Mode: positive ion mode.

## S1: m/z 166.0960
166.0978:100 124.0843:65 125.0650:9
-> Composition C8H12N3O+; not identified further. This scan alone may not settle the call. Retention time: 593 s.

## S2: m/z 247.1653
124.0858:100[C6H10N3+] 247.1636:69[precursor] 189.1157:14 80.9491:12 200.8637:11 206.1355:6
-> Tentative composition C12H19N6+. This scan alone may not settle the call. Retention time: 591 s.

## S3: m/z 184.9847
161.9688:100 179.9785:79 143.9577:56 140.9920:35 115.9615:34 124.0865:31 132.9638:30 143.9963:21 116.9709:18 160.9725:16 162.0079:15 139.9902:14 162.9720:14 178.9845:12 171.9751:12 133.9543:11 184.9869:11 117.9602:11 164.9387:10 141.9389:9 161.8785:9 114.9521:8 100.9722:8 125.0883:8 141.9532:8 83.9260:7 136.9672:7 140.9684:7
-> Likely inorganic or metal-containing ion. This scan alone may not settle the call. Retention time: 599 s.

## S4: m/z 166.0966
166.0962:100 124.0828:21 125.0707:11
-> Composition C8H12N3O+; not identified further. This scan alone may not settle the call. Retention time: 592 s.

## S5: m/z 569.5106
299.2568:100[C18H35O3+] 327.2903:88[C20H39O3+] 551.4977:47[C35H67O4+ (H2O lost)] 552.5021:39 300.2656:25 123.1153:13[C9H15+] 95.0839:11[C7H11+] 125.1356:11 109.0986:10 551.2516:9 328.2906:9 255.1715:8 87.0466:7 310.3069:7 330.2522:7 301.3055:6 567.2614:6 411.2608:5 551.3641:5 553.5154:5 283.1176:3
-> Tentative composition C35H69O5+. Retention time: 557 s.

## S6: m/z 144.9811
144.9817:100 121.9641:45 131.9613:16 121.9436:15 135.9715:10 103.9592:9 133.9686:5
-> Tentative composition C2H7ClO3P+. Retention time: 577 s.

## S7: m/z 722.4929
663.4506:100[C42H64O4P+ (C2H5NO lost)] 495.2644:54[C30H40O4P+] 664.4542:50 439.2020:47[C26H32O4P+] 607.3964:38 551.3272:34[C34H48O4P+] 685.4297:22 327.0708:21 496.2646:21[C29H39NO4P+] 608.3930:17 552.3316:16 440.2110:16 383.1344:15 363.1694:10 307.1135:8[C23H15O+] 327.2619:5 496.2197:5[C28H35NO5P+] 384.1452:5 665.4447:4 554.3301:4 664.3936:4 552.2781:4 553.3423:4 665.4818:3 308.1176:3 685.3552:3
-> Tentative composition C44H69NO5P+. Retention time: 551 s.

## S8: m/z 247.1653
124.0862:100[C6H10N3+] 247.1620:42 125.0924:24 165.1093:21 90.9776:13 162.9118:13 206.1335:8 230.1222:6
-> Composition C12H19N6+; not identified further. This scan alone may not settle the call. Retention time: 592 s.

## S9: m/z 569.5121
299.2592:100[C18H35O3+] 327.2876:66[C20H39O3+] 551.5056:42[C35H67O4+ (H2O lost)] 328.2954:18 300.2620:12 551.4526:10 552.5117:10 95.0836:9[C7H11+] 299.2205:8[C17H31O4+] 109.1041:8 190.9038:7 125.1333:7[C9H17+] 123.1158:6[C9H15+] 298.9910:6 301.1335:6 285.2485:6 552.3976:6 457.6929:5 311.2941:5[C20H39O2+] 300.2349:4 301.2727:3
-> Tentative composition C35H69O5+. Retention time: 560 s.

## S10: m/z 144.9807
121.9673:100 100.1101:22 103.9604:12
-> Likely inorganic or metal-containing ion. Retention time: 569 s.

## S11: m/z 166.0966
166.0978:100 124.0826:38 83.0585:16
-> Composition C8H12N3O+; not identified further. This scan alone may not settle the call. Retention time: 583 s.

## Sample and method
Organism: Staphylococcus aureus
MS platform: maXis
Material: bacterial isolate extract
Extract: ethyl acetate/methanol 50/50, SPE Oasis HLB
Clinical group: atopic dermatitis
Study: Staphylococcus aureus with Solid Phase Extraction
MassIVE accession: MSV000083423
